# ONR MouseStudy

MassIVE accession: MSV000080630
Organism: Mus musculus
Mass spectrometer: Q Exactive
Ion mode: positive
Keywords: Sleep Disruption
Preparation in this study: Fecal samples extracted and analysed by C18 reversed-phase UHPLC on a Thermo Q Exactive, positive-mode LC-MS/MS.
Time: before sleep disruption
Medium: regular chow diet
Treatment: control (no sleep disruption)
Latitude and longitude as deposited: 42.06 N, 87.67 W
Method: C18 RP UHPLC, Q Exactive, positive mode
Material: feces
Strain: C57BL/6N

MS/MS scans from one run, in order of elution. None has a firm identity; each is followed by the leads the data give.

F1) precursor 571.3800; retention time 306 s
343.2376 46 C21H31N2O2+
316.2458 21
315.2430 100 C20H31N2O+
277.2153 23 C18H29O2+
202.1590 78 C14H20N+
168.1748 53 C11H22N+
135.1168 18 C10H15+
133.1013 17
125.0961 19 C8H13O+
121.1012 18
109.1012 23 C8H13+
99.0806 18 C6H11O+
97.1011 16 C7H13+
95.0855 34 C7H11+
93.0699 20 C7H9+
81.0701 33 C6H9+
71.0858 18 C5H11+
67.0546 23 C5H7+
ID: Ion formula probably C32H51N4O5+. Estimated probability 0.70.

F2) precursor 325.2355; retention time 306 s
293.2106 76 C18H29O3+ (CH4O lost)
275.2001 97 C18H27O2+ (CH6O2 lost)
163.1118 46 C11H15O+
133.1012 54
125.0961 45 C8H13O+
121.1012 48
113.9637 100
111.0804 56 C7H11O+
109.1013 67 C8H13+
107.0856 58 C8H11+
99.0805 74 C6H11O+
95.0855 98 C7H11+
93.0699 69 C7H9+
83.0857 69 C6H11+
81.0701 75 C6H9+
71.0858 85 C5H11+
67.0545 53 C5H7+
55.0547 43 C4H7+
ID: Composition C19H33O4+; not identified further. Estimated probability 0.99.

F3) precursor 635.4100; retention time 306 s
635.4136 100 C36H59O9+ (precursor)
293.2099 38 C18H29O3+
277.2162 30 C18H29O2+
147.1166 29 C11H15+
140.0685 67
121.1010 32
119.0858 37 C9H11+
109.1009 54 C8H13+
107.0856 29 C8H11+
99.0806 32 C6H11O+
97.1013 44 C7H13+
95.0857 48 C7H11+
93.0698 44 C7H9+
83.0857 30 C6H11+
81.0701 68 C6H9+
79.0544 33 C6H7+
71.0858 37 C5H11+
67.0546 45 C5H7+
ID: Ion formula probably C36H59O9+. Estimated probability 0.69.

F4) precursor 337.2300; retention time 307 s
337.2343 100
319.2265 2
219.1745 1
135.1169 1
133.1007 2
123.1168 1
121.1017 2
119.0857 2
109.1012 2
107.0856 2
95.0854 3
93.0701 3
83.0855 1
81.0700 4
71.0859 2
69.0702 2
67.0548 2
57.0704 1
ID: Fragments with one fitting formula: 135.1169 C10H15+, 123.1168 C9H15+, 119.0857 C9H11+, 109.1012 C8H13+, 107.0856 C8H11+, 95.0854 C7H11+, 93.0701 C7H9+, 83.0855 C6H11+, 81.0700 C6H9+, 71.0859 C5H11+, 69.0702 C5H9+, 67.0548 C5H7+, 57.0704 C4H9+.

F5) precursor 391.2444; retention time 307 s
391.2456 100 C21H36NaO5+ (precursor)
317.2086 2 C18H30NaO3+ (C3H6O2 lost)
167.0340 4 C8H7O4+
159.1168 2 C12H15+
150.0271 3
149.0234 36 C8H5O3+
125.0964 3 C8H13O+
121.1009 2
109.1011 3 C8H13+
107.0855 2 C8H11+
97.1013 2 C7H13+
95.0856 4 C7H11+
93.0698 2 C7H9+
81.0700 5 C6H9+
71.0858 8 C5H11+
69.0701 3 C5H9+
67.0546 2 C5H7+
57.0703 4 C4H9+
ID: Ion formula probably C21H36NaO5+. Estimated probability 0.57.
Ranked candidates for C21H36O5 [M+Na]+: [(2R,4R)-2-acetyloxy-1-hydroxyheptadec-16-yn-4-yl] acetate, C#CCCCCCCCCCCCC(CC(CO)OC(C)=O)OC(C)=O, p=0.22; other, p=0.78

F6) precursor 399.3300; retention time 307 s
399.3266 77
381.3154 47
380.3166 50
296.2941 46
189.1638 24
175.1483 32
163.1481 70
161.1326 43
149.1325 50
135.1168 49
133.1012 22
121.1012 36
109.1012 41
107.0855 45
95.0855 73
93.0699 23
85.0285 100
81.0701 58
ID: Fragments with one fitting formula: 163.1481 C12H19+, 161.1326 C12H17+, 149.1325 C11H17+, 135.1168 C10H15+, 109.1012 C8H13+, 107.0855 C8H11+, 95.0855 C7H11+, 93.0699 C7H9+, 85.0285 C4H5O2+, 81.0701 C6H9+. Candidate ion formulas, none certain: C21H43N4O3+ (score 0.40, explains 95%).

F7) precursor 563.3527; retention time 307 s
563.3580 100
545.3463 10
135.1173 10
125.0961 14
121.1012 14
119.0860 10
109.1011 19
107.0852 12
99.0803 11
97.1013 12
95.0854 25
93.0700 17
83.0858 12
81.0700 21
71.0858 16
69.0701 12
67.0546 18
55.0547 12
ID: Fragments with one fitting formula: 135.1173 C10H15+, 119.0860 C9H11+, 109.1011 C8H13+, 107.0852 C8H11+, 97.1013 C7H13+, 95.0854 C7H11+, 93.0700 C7H9+, 83.0858 C6H11+, 81.0700 C6H9+, 71.0858 C5H11+, 69.0701 C5H9+, 67.0546 C5H7+, 55.0547 C4H7+. Candidate ion formulas, none certain: C27H51N2O10+ (score 0.11, explains 100%).

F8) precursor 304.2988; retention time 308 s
304.2991 100 C21H38N+ (precursor)
213.2406 4
212.2373 27 C14H30N+ (C7H8 lost)
135.1167 1
109.1012 2
95.0856 1
93.0700 1
92.0575 4
91.0542 53 C7H7+
81.0701 1
58.0656 18 C3H8N+
ID: Likely Benzododecinium, CCCCCCCCCCCC[N+](C)(C)Cc1ccccc1 or a close isomer (C21H38N, [M]+). Likely class: Benzene and substituted derivatives. Estimated probability 0.80.
Ranked candidates for C21H38N [M]+: Benzododecinium, CCCCCCCCCCCC[N+](C)(C)Cc1ccccc1, p=0.80; other, p=0.20

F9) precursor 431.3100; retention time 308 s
414.3122 13
413.3091 27
272.2086 23
271.2053 100 C19H27O+
254.1982 12
253.1948 48 C19H25+
159.1166 13 C12H15+
157.1012 17 C12H13+
147.1170 14 C11H15+
145.1013 10 C11H13+
133.1011 11
133.0647 13 C9H9O+
121.1013 16
109.1012 18 C8H13+
107.0856 14 C8H11+
95.0855 21 C7H11+
81.0700 20 C6H9+
67.0545 12 C5H7+
ID: Likely formula C22H42N2O6 ([M+H]+, ion C22H43N2O6+). This scan alone may not settle the call. Estimated probability 0.70.
Ranked candidates for C22H42N2O6 [M+H]+: N-3-hydroxy-13-methyl-hexadecanoyl glycyl-serine, CC(C)CCCCCCCCCCCC(O)CC(=O)NCC(=O)NC(CO)C(=O)O, p=0.09; CCCCCCCCCCCCCCC(O)CC(=O)NCC(=O)NC(CO)C(=O)O (in silico), p=0.03; other, p=0.88

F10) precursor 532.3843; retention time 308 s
277.2155 63 C18H29O2+
203.1271 59 C10H19O4+
189.1118 50 C9H17O4+
135.1167 51 C10H15+
133.1012 47
125.0959 90 C8H13O+
121.1012 43
109.1011 67 C8H13+
107.0855 62 C8H11+
99.0803 58 C6H11O+
97.1013 75 C7H13+
95.0856 74 C7H11+
93.0699 56 C7H9+
83.0858 45 C6H11+
81.0701 100 C6H9+
71.0858 55 C5H11+
69.0702 49 C5H9+
67.0545 67 C5H7+
ID: Likely formula C28H50O8 ([M+NH4]+, ion C28H54NO8+). Estimated probability 0.87.

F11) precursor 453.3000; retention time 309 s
453.2991 28 C29H41O4+ (precursor)
313.2731 18
199.1482 17 C15H19+
191.1430 21 C13H19O+
185.1324 18 C14H17+
173.1323 16 C13H17+
161.0960 19 C11H13O+
159.1168 20 C12H15+
145.1012 16 C11H13+
133.1012 18
123.0804 73 C8H11O+
121.1011 18
119.0856 22 C9H11+
111.0804 100 C7H11O+
109.1012 21 C8H13+
107.0855 20 C8H11+
95.0855 27 C7H11+
81.0702 20 C6H9+
ID: Likely formula C29H40O4 ([M+H]+, ion C29H41O4+). Estimated probability 0.85.

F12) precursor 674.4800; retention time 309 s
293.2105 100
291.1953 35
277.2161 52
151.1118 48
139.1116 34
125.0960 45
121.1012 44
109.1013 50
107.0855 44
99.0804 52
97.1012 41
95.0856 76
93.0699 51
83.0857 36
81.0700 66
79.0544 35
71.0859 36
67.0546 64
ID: Fragments with one fitting formula: 109.1013 C8H13+, 107.0855 C8H11+, 97.1012 C7H13+, 95.0856 C7H11+, 93.0699 C7H9+, 83.0857 C6H11+, 81.0700 C6H9+, 79.0544 C6H7+, 71.0859 C5H11+, 67.0546 C5H7+. Candidate ion formulas, none certain: C36H68NO10+ (score 0.12, explains 100%).

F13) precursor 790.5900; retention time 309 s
447.3475 4
277.2153 3
233.1747 5 C12H25O4+
175.1329 16 C9H19O3+
125.0958 2
119.0854 2
117.0910 42 C6H13O2+
115.0754 7 C6H11O2+
101.0962 2
99.0805 4 C6H11O+
95.0856 2
81.0700 3
60.0530 3
59.0496 100 C3H7O+
57.0340 8 C3H5O+
ID: [M+NH4]+ of C39H80O14, probably CC(O)COC(C)COC(C)COC(C)COC(C)COC(C)COC(C)COC(C)COC(C)COC(C)COC(C)COC(C)COC(C)CO. Likely class: Organooxygen compounds. Estimated probability 0.77.
Ranked candidates for C39H80O14 [M+NH4]+: CC(O)COC(C)COC(C)COC(C)COC(C)COC(C)COC(C)COC(C)COC(C)COC(C)COC(C)COC(C)COC(C)CO, p=0.77; other, p=0.23

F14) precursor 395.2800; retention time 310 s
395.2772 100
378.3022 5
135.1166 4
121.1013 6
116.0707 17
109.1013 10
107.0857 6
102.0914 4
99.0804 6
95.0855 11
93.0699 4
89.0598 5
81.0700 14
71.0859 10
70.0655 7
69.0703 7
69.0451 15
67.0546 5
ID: Fragments with one fitting formula: 135.1166 C10H15+, 116.0707 C5H10NO2+, 109.1013 C8H13+, 107.0857 C8H11+, 95.0855 C7H11+, 93.0699 C7H9+, 89.0598 C4H9O2+, 81.0700 C6H9+, 71.0859 C5H11+, 70.0655 C4H8N+, 69.0703 C5H9+, 69.0451 C3H5N2+, 67.0546 C5H7+. Possible markers: 89.0598 (polyethylene glycol unit), 70.0655 (proline immonium).

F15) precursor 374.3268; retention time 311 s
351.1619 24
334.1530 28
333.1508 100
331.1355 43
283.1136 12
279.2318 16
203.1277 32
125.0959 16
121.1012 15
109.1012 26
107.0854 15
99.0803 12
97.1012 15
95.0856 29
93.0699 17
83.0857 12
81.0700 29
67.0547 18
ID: Fragments with one fitting formula: 109.1012 C8H13+, 107.0854 C8H11+, 97.1012 C7H13+, 95.0856 C7H11+, 93.0699 C7H9+, 83.0857 C6H11+, 81.0700 C6H9+, 67.0547 C5H7+.

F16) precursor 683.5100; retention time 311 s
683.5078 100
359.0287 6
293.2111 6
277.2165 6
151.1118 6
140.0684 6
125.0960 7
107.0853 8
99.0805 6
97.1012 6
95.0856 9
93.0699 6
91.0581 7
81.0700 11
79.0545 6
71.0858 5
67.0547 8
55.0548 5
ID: Fragments with one fitting formula: 107.0853 C8H11+, 97.1012 C7H13+, 95.0856 C7H11+, 93.0699 C7H9+, 81.0700 C6H9+, 79.0545 C6H7+, 71.0858 C5H11+, 67.0547 C5H7+, 55.0548 C4H7+.

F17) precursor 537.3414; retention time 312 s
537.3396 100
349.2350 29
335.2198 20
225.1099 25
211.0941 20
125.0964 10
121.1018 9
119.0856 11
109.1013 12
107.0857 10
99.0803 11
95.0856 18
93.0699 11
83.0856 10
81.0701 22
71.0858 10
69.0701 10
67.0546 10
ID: Fragments with one fitting formula: 119.0856 C9H11+, 109.1013 C8H13+, 107.0857 C8H11+, 95.0856 C7H11+, 93.0699 C7H9+, 83.0856 C6H11+, 81.0701 C6H9+, 71.0858 C5H11+, 69.0701 C5H9+, 67.0546 C5H7+.

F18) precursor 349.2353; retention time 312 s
349.2352 100 C19H34NaO4+ (precursor)
331.2233 1 C19H32NaO3+ (H2O lost)
240.1289 1
239.1255 10 C11H20NaO4+
237.1461 1 C12H22NaO3+
221.1153 2 C11H18NaO3+
178.1224 1
136.0525 13 C8H8O2+•
124.1121 3
123.1168 1 C9H15+
109.1012 1 C8H13+
107.0854 1 C8H11+
95.0855 1 C7H11+
83.0856 1 C6H11+
81.0701 2 C6H9+
71.0858 1 C5H11+
67.0545 1 C5H7+
55.0547 1 C4H7+
ID: Ion formula probably C19H34NaO4+. This scan alone may not settle the call. Estimated probability 0.67.

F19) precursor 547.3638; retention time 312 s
547.3672 100 C32H51O7+ (precursor)
325.1992 16 C18H29O5+
277.2160 14 C18H29O2+
133.1013 16
125.0961 34 C8H13O+
121.1015 19
109.1011 22 C8H13+
107.0854 21 C8H11+
99.0806 25 C6H11O+
97.1012 23 C7H13+
95.0856 30 C7H11+
93.0700 21 C7H9+
83.0857 14 C6H11+
81.0701 39 C6H9+
71.0859 25 C5H11+
69.0703 21 C5H9+
67.0546 24 C5H7+
55.0549 15 C4H7+
ID: Ion formula probably C32H51O7+. Estimated probability 0.53.

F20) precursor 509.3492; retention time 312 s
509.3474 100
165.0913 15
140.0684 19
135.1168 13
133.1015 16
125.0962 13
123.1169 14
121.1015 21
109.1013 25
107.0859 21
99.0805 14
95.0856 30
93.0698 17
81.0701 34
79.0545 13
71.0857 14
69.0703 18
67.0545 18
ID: Fragments with one fitting formula: 135.1168 C10H15+, 123.1169 C9H15+, 109.1013 C8H13+, 107.0859 C8H11+, 95.0856 C7H11+, 93.0698 C7H9+, 81.0701 C6H9+, 79.0545 C6H7+, 71.0857 C5H11+, 69.0703 C5H9+, 67.0545 C5H7+.

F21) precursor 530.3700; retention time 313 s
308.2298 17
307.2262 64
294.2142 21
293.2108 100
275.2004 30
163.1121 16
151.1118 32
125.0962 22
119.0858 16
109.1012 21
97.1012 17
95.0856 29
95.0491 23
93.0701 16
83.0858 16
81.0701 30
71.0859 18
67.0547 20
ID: Fragments with one fitting formula: 119.0858 C9H11+, 109.1012 C8H13+, 97.1012 C7H13+, 95.0856 C7H11+, 93.0701 C7H9+, 83.0858 C6H11+, 81.0701 C6H9+, 71.0859 C5H11+, 67.0547 C5H7+. Candidate ion formulas, none certain: C28H52NO8+ (score 0.43, explains 91%).

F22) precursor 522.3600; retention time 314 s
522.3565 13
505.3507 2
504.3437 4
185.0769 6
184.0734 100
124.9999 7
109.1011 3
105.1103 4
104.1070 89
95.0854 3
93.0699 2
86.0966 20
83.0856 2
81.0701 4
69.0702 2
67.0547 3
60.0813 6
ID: Fragments with one fitting formula: 104.1070 C5H14NO+, 86.0966 C5H12N+, 60.0813 C3H10N+. Possible markers: 104.1070 (choline). Candidate ion formulas, none certain: C33H48NO4+ (score 0.10, explains 84%).

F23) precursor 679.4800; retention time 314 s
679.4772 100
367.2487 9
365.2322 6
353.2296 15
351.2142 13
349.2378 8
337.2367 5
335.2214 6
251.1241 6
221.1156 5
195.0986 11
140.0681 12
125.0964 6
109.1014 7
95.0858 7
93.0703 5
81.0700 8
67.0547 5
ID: Fragments with one fitting formula: 109.1014 C8H13+, 95.0858 C7H11+, 93.0703 C7H9+, 81.0700 C6H9+, 67.0547 C5H7+.

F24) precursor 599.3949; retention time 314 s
203.1432 30 C14H19O+
189.1636 21 C14H21+
177.1275 24 C12H17O+
175.1480 22 C13H19+
173.1323 26 C13H17+
161.1328 25 C12H17+
159.1169 24 C12H15+
149.1325 21 C11H17+
147.1169 24 C11H15+
145.1011 20 C11H13+
133.1012 25
127.0389 100 C6H7O3+
121.1010 23
119.0856 25 C9H11+
109.1012 27 C8H13+
107.0855 29 C8H11+
95.0856 43 C7H11+
81.0701 31 C6H9+
ID: Likely formula C36H54O7 ([M+H]+, ion C36H55O7+). Estimated probability 0.72.

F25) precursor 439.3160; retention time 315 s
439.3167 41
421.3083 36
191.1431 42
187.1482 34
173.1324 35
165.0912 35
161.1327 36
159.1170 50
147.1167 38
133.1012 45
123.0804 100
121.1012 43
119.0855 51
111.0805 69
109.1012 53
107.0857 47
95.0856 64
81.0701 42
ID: Candidate ion formulas, none certain: C24H43N2O5+ (score 0.75, explains 100%). If right, neutral C24H42N2O5, [M+H]+. Under C24H43N2O5+: fragment formulas: 421.3083 C24H41N2O4+, 191.1431 C13H19O+, 187.1482 C14H19+, 173.1324 C13H17+, 165.0912 C10H13O2+, 161.1327 C12H17+, 159.1170 C12H15+, 147.1167 C11H15+, 123.0804 C8H11O+, 119.0855 C9H11+, 111.0805 C7H11O+, 109.1012 C8H13+, 107.0857 C8H11+, 95.0856 C7H11+, 81.0701 C6H9+.
